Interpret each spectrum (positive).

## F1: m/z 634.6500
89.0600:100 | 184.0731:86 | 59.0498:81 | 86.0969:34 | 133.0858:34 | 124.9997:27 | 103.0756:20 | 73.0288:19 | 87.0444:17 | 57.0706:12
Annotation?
By mass alone: 89.0600 C4H9O2+, 87.0444 C4H7O2+, 86.0969 C5H12N+, 73.0288 C3H5O2+, 59.0498 C3H7O+, 57.0706 C4H9+. Often a marker: 89.0600 (polyethylene glycol unit); isomers are possible. Elutes at 9.3 min.

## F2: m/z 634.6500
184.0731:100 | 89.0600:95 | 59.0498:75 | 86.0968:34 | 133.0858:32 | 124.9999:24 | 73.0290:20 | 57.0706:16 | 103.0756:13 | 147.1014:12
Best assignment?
By mass alone: 89.0600 C4H9O2+, 86.0968 C5H12N+, 73.0290 C3H5O2+, 59.0498 C3H7O+, 57.0706 C4H9+. Often a marker: 89.0600 (polyethylene glycol unit); isomers are possible. Elutes at 9.3 min.

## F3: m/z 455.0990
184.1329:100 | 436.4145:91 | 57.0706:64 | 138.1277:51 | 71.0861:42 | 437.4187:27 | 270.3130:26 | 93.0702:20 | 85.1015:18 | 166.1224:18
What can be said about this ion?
By mass alone: 93.0702 C7H9+, 85.1015 C6H13+, 71.0861 C5H11+, 57.0706 C4H9+. Elutes at 9.3 min.

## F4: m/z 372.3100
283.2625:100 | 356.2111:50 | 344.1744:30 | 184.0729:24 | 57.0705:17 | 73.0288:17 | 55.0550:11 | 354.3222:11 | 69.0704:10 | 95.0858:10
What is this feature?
Best ion formula, uncertain: C21H42NO4+. A better scan would help confirm this. Elutes at 9.3 min.
Fragment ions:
283.2625 = C18H35O2+ (C3H7NO2 lost)
95.0858 = C7H11+
73.0288 = C3H5O2+
69.0704 = C5H9+
57.0705 = C4H9+
55.0550 = C4H7+

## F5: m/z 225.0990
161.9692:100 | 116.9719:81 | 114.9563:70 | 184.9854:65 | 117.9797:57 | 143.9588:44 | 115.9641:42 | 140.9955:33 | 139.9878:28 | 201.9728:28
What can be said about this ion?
Likely inorganic or metal-containing ion. A better scan would help confirm this. Elutes at 9.3 min.

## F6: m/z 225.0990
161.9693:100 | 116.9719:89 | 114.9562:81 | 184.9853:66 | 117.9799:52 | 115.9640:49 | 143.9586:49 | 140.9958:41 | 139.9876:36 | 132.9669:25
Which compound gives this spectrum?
Likely inorganic or metal-containing ion. A better scan would help confirm this. Elutes at 9.3 min.

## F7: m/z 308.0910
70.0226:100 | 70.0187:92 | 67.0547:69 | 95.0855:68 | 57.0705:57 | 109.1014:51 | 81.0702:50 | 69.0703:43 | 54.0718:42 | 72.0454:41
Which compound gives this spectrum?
Best ion formula, uncertain: C18H14NO4+. A better scan would help confirm this. Elutes at 9.3 min.

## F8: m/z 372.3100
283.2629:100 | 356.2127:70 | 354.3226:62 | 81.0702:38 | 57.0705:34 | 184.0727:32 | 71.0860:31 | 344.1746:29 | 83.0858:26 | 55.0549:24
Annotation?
By mass alone: 83.0858 C6H11+, 81.0702 C6H9+, 71.0860 C5H11+, 57.0705 C4H9+, 55.0549 C4H7+. Elutes at 9.3 min.

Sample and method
Sample origin: Papio
Instrument: Q Exactive
Preparation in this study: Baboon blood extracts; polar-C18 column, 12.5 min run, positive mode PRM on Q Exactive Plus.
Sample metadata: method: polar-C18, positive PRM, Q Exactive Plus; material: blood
Title: Massive UTEP BB Pos PRM 04192019
